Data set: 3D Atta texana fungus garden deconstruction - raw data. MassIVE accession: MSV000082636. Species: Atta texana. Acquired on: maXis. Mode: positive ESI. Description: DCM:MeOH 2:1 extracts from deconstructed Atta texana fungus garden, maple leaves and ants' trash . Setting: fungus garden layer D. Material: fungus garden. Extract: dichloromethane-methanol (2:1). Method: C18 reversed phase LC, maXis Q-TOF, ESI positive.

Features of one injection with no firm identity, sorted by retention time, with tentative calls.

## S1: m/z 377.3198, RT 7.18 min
strong (>30%): 157.102 [C12H13+] 159.117 [C12H15+] 377.321 [C28H41+ precursor]
medium (5-30%): 142.078 149.132 [C11H17+] 158.104 171.117 [C13H15+] 183.117 [C14H15+] 197.133 [C15H17+] 211.148 [C16H19+] 237.164 [C18H21+] 251.178 [C19H23+] 252.187 253.195 [C19H25+]
Tentative composition C28H41+.

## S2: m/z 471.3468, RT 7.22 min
strong (>30%): 383.332 [C27H43O+ (C3H4O3 lost)] 425.339 [C29H45O2+ (CH2O2 lost)] 453.336 [C30H45O3+ (H2O lost)] 454.340
medium (5-30%): 107.085 [C8H11+] 109.101 [C8H13+] 135.116 189.163 [C14H21+] 191.178 [C14H23+] 384.334 426.341 436.325 455.346 471.344 [C30H47O4+ precursor]
Ion C30H47O4+, likely [M+H]+ of C30H46O4; structure open.

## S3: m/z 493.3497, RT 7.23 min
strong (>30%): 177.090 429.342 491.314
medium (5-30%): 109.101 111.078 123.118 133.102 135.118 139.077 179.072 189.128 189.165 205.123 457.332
Tentative composition C29H49O6+. This scan alone may not settle the call.

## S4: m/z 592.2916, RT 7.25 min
strong (>30%): 532.269 [C33H34N5O2+ (C2H4O2 lost)] 533.273
medium (5-30%): 119.088 147.117 159.114 161.134 267.209 455.315 488.261 551.264 [C33H35N4O4+ (C2H3N lost)] 551.335 560.265 [C34H34N5O3+ (CH4O lost)] 589.397 592.288 [C35H38N5O4+ precursor]
Tentative composition C35H38N5O4+. This scan alone may not settle the call.

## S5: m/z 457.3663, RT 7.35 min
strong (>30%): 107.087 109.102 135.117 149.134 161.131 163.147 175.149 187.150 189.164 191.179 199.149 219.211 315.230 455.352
The ion is C30H49O3+.

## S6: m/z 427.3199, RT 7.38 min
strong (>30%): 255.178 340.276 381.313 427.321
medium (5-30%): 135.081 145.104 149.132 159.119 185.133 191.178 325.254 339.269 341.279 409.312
The ion is C28H43O3+.

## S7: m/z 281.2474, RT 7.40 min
strong (>30%): 95.086 [C7H11+] 105.071 107.088 109.101 [C8H13+] 119.086 [C9H11+] 121.101 123.118 [C9H15+] 133.101 147.117 149.132 [C11H17+] 161.132 175.147 189.163 245.226 [C18H29+ (2 H2O lost)]
The ion is C18H33O2+. This scan alone may not settle the call.

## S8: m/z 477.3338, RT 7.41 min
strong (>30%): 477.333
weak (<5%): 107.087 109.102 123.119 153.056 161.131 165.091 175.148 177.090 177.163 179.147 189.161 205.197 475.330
Tentative composition C30H46NaO3+.

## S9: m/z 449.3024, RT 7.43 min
strong (>30%): 449.301 [C28H42NaO3+ precursor]
medium (5-30%): 447.284
weak (<5%): 107.086 [C8H11+] 109.100 [C8H13+] 123.120 133.101 135.120 147.115 149.058 [C7H10NaO2+] 175.111 [C12H15O+] 189.163 [C14H21+] 362.253 405.311 [C27H42NaO+ (CO2 lost)] 447.402
The ion is C28H42NaO3+. Another ion of the same compound would help confirm this.

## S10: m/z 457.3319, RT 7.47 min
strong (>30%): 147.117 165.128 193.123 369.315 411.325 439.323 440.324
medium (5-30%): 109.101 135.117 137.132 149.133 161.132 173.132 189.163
Neutral losses: H2O to 439.323. Low-mass fragments fit 173.132 C13H17+, 165.128 C11H17O+, 161.132 C12H17+, 149.133 C11H17+, 137.132 C10H17+, 109.101 C8H13+. No confident formula. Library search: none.

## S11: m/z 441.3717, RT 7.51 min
strong (>30%): 95.086 [C7H11+] 109.101 [C8H13+] 133.102 135.117 137.132 [C10H17+] 147.118 149.132 [C11H17+] 175.148 [C13H19+] 189.164 [C14H21+] 191.178 203.179 [C15H23+] 215.179 [C16H23+]
medium (5-30%): 123.117 [C9H15+] 219.173 [C15H23O+]
The ion is C30H49O2+. This scan alone may not settle the call.

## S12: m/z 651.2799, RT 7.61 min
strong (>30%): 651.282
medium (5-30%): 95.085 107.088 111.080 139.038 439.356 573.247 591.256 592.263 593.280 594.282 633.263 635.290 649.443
Tentative composition C37H39N4O7+.

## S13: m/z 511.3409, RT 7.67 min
strong (>30%): 149.060 [C9H9O2+] 189.091 [C12H13O2+] 205.195 [C15H25+] 451.320 [C30H43O3+ (C2H4O2 lost)]
medium (5-30%): 109.102 [C8H13+] 121.101 135.117 149.133 [C11H17+] 201.127 [C14H17O+] 203.108 206.199 229.121 [C15H17O2+] 287.236 [C20H31O+] 452.324
Ion C32H47O5+, likely [M+H]+ of C32H46O5; structure open.

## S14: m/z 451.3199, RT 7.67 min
strong (>30%): 149.060 [C9H9O2+] 189.091 [C12H13O2+] 205.196 [C15H25+] 451.320 [C30H43O3+ precursor]
medium (5-30%): 109.101 [C8H13+] 121.102 149.097 149.133 [C11H17+] 206.198 215.106 [C14H15O2+] 227.109 229.121 231.103 435.323
Tentative composition C30H43O3+.

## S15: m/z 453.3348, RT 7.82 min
strong (>30%): 367.264 [C25H35O2+ (C5H10O lost)] 368.267
medium (5-30%): 107.088 121.103 133.104 135.118 145.102 175.149 [C13H19+] 187.115 189.164 [C14H21+] 203.180 [C15H23+] 215.106 [C14H15O2+] 437.345 453.337 [C30H45O3+ precursor]
Tentative composition C30H45O3+. This scan alone may not settle the call.

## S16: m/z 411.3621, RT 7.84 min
strong (>30%): 95.086 [C7H11+] 135.116 137.132 [C10H17+]
medium (5-30%): 109.099 123.119 133.101 145.101 149.132 [C11H17+] 159.118 173.133 [C13H17+] 175.148 [C13H19+] 199.148 [C15H19+] 201.162 243.212
Tentative composition C29H47O+.

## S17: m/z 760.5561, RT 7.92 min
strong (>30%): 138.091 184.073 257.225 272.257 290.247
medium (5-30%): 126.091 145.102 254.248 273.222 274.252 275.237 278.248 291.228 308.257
Low-mass fragments fit 126.091 C7H12NO+. No confident formula. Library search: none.

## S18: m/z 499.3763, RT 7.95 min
strong (>30%): 421.346 [C30H45O+ (C2H6O3 lost)] 439.356 [C30H47O2+ (C2H4O2 lost)]
medium (5-30%): 109.102 135.116 149.131 [C11H17+] 163.152 177.164 [C13H21+] 189.163 [C14H21+] 191.179 [C14H23+] 395.335 437.341 [C30H45O2+ (C2H6O2 lost)] 438.345 440.361 497.364
The ion is C32H51O4+. This scan alone may not settle the call.

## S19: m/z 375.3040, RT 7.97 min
strong (>30%): 157.101 [C12H13+] 195.117 [C15H15+] 209.133 [C16H17+] 223.149 235.148 [C18H19+] 249.163 [C19H21+] 250.171 [C19H22+•] 251.179 [C19H23+] 375.304 [C28H39+ precursor]
medium (5-30%): 207.115 208.121 211.148 [C16H19+] 221.130 234.141 [C18H18+•]
Tentative composition C28H39+. This scan alone may not settle the call.

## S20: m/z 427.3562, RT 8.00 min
strong (>30%): 107.085 [C8H11+] 109.102 [C8H13+] 121.102 133.101 135.116 147.117 161.133 [C12H17+] 175.148 [C13H19+] 177.163 187.146 201.163 [C15H21+] 203.179 [C15H23+] 217.194 [C16H25+] 427.355 [C29H47O2+ precursor]
Tentative composition C29H47O2+. This scan alone may not settle the call.

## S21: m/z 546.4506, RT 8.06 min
strong (>30%): 109.101 [C8H13+] 121.101 135.081 [C9H11O+] 149.096 [C10H13O+] 149.134 163.148 [C12H19+] 175.112 [C12H15O+] 187.147 [C14H19+] 191.179 [C14H23+] 205.160 205.195 [C15H25+] 219.211 [C16H27+] 423.364 438.348
Ion C34H60NO4+, likely [M+NH4]+ of C34H56O4; structure open. This scan alone may not settle the call.

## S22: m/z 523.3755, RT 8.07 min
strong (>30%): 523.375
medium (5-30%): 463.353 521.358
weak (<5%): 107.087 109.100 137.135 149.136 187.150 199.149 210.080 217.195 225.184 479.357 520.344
Tentative composition C32H52NaO4+.

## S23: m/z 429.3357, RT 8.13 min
strong (>30%): 107.085 [C8H11+] 121.102 147.117 149.134 161.096 [C11H13O+] 161.134 163.148 [C12H19+] 173.096 [C12H13O+] 175.111 187.110 191.106 [C12H15O2+] 393.317 [C28H41O+ (2 H2O lost)] 411.328 429.339 [C28H45O3+ precursor]
Ion C28H45O3+, likely [M+H]+ of C28H44O3; structure open. Class: Steroids and steroid derivatives.
Chance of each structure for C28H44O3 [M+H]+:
  Ergosterol peroxide, CC(C)C(C)C=CC(C)C1CCC2C1(C)CCC1C23C=CC2(CC(O)CCC12C)OO3: 30%
  CC(C)CC=CC(C)C1CCC2C1(C)CCC1C23C=CC2(CC(C)(O)CCC12C)OO3: 9%
  CC(C)C(C)C=CC(C)C1CCC2(C)C1CCC1C3(C)CCC(O)CC34C=CC12OO4: 4%
  none of these: 57%

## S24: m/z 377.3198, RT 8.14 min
strong (>30%): 157.101 [C12H13+] 159.117 [C12H15+] 377.320 [C28H41+ precursor]
medium (5-30%): 142.079 149.132 [C11H17+] 158.106 160.122 171.115 183.113 197.130 237.160 251.181 252.187 [C19H24+•] 253.195 [C19H25+]
The ion is C28H41+. This scan alone may not settle the call.

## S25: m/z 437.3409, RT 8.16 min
strong (>30%): 135.116 149.096 [C10H13O+] 177.165 189.164 [C14H21+] 191.178 233.192 287.237 [C20H31O+] 437.342 [C30H45O2+ precursor]
medium (5-30%): 121.101 123.117 [C9H15+] 137.132 [C10H17+] 149.135 205.197 217.123 [C14H17O2+]
The ion is C30H45O2+. This scan alone may not settle the call.

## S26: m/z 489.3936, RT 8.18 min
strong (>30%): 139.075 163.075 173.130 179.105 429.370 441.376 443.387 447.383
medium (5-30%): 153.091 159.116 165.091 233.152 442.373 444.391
Neutral losses: C2H2O to 447.383, CH2O2 to 443.387. Low-mass fragments fit 159.116 C12H15+. No confident formula. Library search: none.

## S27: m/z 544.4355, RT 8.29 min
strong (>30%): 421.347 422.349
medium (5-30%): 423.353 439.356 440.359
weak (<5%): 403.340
Ion C34H58NO4+, likely [M+NH4]+ of C34H54O4; structure open. Much of the strong signal is not assigned to this ion.

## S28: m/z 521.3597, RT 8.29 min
strong (>30%): 521.360 [C32H50NaO4+ precursor]
medium (5-30%): 207.173 [C12H24NaO+] 461.338 [C30H46NaO2+ (C2H4O2 lost)]
weak (<5%): 95.086 [C7H11+] 123.110 151.141 161.092 175.146 181.048 205.194 [C15H25+] 462.339 479.345 481.369 [C32H49O3+ (HNaO lost)] 519.351
Tentative composition C32H50NaO4+.
Chance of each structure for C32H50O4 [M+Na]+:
  CC(=O)OC1CCC2(C)C(CCC3(C)C2CC=C2C4CC(C)(C)CCC4(C)CCC23C)C1(C)C(=O)O: 23%
  CC(=O)OC(CC(C)C1CCC2(C)C3=CCC4C(C)(C)C(=O)CCC4(C)C3CCC12C)C1OC1(C)C: 5%
  none of these: 72%

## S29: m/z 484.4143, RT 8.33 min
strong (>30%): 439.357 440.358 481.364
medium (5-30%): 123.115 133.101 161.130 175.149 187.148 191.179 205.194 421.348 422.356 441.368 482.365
Tentative composition C32H54NO2+. This scan alone may not settle the call.
